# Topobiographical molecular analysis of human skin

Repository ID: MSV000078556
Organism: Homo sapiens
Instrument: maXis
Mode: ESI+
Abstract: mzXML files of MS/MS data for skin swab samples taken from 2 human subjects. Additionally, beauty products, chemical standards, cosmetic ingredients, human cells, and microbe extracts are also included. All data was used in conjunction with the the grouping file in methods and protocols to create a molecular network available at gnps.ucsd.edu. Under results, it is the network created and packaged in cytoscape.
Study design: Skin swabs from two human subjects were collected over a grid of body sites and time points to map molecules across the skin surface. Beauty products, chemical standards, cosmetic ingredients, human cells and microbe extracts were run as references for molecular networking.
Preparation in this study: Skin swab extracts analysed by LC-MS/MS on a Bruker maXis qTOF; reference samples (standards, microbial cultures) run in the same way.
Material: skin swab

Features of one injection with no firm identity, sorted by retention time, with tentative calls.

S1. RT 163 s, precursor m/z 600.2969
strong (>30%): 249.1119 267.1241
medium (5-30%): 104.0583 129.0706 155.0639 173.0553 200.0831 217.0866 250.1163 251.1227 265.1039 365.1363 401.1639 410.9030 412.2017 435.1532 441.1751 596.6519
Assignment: Tentative composition C29H46NO12+. A better scan would help confirm this.
Peak formulas, by exact mass: 129.0706 C10H9+; 217.0866 C13H13O3+; 249.1119 C14H17O4+; 265.1039 C14H17O5+; 401.1639 C15H29O12+; 441.1751 C21H29O10+

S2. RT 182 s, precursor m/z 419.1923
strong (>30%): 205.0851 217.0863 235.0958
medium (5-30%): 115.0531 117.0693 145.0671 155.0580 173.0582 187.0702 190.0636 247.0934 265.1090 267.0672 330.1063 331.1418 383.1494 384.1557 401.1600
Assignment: Likely metal adduct ion.

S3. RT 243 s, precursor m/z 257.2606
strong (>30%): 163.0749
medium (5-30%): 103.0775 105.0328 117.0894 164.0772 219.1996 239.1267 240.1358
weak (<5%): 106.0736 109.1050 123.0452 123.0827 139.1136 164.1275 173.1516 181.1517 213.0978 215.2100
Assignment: Tentative composition C15H33N2O+. A better scan would help confirm this. Much of the strong signal is not assigned to this ion.

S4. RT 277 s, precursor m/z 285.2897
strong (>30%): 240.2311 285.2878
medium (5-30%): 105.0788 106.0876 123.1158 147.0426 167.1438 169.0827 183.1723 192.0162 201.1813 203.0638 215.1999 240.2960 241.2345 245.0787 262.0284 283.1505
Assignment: Tentative composition C17H37N2O+. A better scan would help confirm this.

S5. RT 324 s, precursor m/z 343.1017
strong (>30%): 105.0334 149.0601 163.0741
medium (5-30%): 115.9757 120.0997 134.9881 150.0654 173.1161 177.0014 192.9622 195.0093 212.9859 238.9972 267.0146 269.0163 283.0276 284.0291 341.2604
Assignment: Likely calcium adduct ion: CaC18H23O2S+.

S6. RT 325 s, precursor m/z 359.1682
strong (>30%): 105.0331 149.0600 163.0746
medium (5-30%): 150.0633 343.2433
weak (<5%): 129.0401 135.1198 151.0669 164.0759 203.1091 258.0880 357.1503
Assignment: Tentative composition C17H27O8+. Another ion of the same compound would help confirm this.
Peak formulas, by exact mass: 105.0331 C7H5O+; 149.0600 C9H9O2+; 163.0746 C10H11O2+

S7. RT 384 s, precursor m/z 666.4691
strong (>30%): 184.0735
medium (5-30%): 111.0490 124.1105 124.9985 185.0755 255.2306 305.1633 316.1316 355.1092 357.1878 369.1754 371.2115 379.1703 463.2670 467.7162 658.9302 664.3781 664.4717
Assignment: A weak lead: PC 26:0;O, C34H69NO9P, [M]+.
Peak formulas, by exact mass: 124.1105 C8H14N+; 124.9985 C2H6O4P+; 255.2306 C16H31O2+

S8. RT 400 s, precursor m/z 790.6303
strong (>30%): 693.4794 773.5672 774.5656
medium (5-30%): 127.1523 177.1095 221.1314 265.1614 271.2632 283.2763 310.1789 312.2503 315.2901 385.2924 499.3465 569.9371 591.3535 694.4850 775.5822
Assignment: Tentative composition C44H89NO8P+. A better scan would help confirm this.

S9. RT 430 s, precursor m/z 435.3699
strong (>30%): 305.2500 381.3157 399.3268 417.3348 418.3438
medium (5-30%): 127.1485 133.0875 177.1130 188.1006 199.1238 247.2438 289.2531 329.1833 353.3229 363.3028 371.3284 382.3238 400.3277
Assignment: Tentative composition C24H51O6+. A better scan would help confirm this. Much of the strong signal is not assigned to this ion.

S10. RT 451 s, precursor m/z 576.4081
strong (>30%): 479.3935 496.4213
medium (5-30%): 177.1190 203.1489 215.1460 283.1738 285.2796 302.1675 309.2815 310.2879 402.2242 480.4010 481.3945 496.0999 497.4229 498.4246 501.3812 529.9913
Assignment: Ion formula C30H58NO9+; adduct and structure open. A better scan would help confirm this.

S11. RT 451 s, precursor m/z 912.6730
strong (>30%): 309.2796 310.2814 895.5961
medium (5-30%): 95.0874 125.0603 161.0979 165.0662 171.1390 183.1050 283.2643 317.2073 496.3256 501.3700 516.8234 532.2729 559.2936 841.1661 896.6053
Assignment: Tentative composition C49H96NNaO10P+. Another ion of the same compound would help confirm this.
Peak formulas, by exact mass: 125.0603 C7H9O2+; 171.1390 C10H19O2+; 283.2643 C18H35O2+; 309.2796 C20H37O2+; 559.2936 C26H49NaO9P+

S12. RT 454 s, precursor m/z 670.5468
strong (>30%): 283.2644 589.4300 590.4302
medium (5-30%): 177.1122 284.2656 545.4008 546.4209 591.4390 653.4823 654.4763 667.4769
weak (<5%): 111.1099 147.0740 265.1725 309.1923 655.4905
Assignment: Tentative composition C35H76NO10+. Much of the strong signal is not assigned to this ion.

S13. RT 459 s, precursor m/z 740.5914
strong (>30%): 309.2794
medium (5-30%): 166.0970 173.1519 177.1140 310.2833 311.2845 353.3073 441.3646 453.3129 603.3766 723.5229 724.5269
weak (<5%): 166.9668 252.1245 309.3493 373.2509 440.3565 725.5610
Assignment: Tentative composition C43H83NO6P+. Another ion of the same compound would help confirm this.
Peak formulas, by exact mass: 173.1519 C10H21O2+; 309.2794 C20H37O2+; 309.3493 C22H45+; 453.3129 C26H46O4P+

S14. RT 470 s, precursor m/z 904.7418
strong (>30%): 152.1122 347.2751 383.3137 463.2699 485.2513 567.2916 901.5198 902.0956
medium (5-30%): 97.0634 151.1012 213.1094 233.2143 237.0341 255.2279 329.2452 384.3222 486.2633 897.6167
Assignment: Tentative composition C58H98NO6+.
Peak formulas, by exact mass: 97.0634 C6H9O+; 213.1094 C11H17O4+; 255.2279 C16H31O2+; 329.2452 C22H33O2+; 383.3137 C23H43O4+; 384.3222 C26H42NO+

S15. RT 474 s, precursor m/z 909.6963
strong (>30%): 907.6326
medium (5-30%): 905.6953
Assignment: Tentative composition C58H94NaO6+. Another ion of the same compound would help confirm this. Much of the strong signal is not assigned to this ion.

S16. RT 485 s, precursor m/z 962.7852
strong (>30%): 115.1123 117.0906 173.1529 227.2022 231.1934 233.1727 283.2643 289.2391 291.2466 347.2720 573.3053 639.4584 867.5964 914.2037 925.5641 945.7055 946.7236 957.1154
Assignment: Tentative composition C54H108NO12+. Another ion of the same compound would help confirm this.
Peak formulas, by exact mass: 115.1123 C7H15O+; 117.0906 C6H13O2+; 173.1529 C10H21O2+; 231.1934 C13H27O3+; 233.1727 C12H25O4+; 283.2643 C18H35O2+; 347.2720 C26H35+; 639.4584 C33H67O11+

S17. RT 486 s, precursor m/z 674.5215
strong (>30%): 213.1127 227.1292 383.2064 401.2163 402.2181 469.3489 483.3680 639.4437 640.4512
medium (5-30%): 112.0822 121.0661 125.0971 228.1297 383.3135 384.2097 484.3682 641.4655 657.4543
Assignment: Ion formula C37H72NO9+; adduct and structure open. Much of the strong signal is not assigned to this ion.

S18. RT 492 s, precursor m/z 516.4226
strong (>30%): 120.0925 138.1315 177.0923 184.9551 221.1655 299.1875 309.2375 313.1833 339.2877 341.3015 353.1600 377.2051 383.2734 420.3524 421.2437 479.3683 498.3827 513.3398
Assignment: Tentative composition C29H58NO6+. A better scan would help confirm this.

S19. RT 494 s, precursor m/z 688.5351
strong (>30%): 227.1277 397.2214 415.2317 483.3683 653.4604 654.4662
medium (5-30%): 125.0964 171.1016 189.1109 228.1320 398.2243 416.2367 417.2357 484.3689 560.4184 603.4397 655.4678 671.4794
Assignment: Tentative composition C38H74NO9+. Much of the strong signal is not assigned to this ion.

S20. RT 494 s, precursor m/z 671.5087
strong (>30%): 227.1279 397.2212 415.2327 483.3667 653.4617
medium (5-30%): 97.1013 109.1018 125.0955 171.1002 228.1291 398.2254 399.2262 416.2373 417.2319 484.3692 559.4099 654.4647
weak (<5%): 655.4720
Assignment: Tentative composition C38H71O9+.
Peak formulas, by exact mass: 97.1013 C7H13+; 109.1018 C8H13+; 125.0955 C8H13O+; 171.1002 C9H15O3+; 227.1279 C12H19O4+; 415.2327 C21H35O8+; 483.3667 C28H51O6+; 655.4720 C37H67O9+ loss of CH4

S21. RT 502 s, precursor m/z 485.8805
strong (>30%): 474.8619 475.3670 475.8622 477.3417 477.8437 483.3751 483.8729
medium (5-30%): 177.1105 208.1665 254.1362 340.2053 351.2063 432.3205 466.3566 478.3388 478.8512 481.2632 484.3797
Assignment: Likely metal adduct ion.

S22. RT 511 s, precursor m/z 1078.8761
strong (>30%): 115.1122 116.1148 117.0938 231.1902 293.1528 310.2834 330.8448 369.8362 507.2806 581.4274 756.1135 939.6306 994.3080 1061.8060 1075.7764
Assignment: Tentative composition C71H116NO6+. A better scan would help confirm this.

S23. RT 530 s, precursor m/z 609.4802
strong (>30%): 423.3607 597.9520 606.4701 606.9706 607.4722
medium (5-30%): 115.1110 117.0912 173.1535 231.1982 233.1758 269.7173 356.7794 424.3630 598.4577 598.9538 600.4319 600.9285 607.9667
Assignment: Tentative composition C35H65N2O6+. Another ion of the same compound would help confirm this.

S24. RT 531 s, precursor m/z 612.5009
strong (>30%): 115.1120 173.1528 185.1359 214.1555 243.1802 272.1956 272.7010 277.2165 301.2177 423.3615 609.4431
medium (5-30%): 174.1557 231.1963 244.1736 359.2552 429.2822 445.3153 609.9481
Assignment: Tentative composition C40H67O4+. The selected precursor is its M+1 isotope peak.

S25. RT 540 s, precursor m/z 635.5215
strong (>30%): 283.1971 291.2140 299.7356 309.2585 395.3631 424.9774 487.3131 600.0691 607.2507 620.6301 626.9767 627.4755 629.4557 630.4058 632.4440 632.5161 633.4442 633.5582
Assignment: Tentative composition C39H71O6+. A better scan would help confirm this.
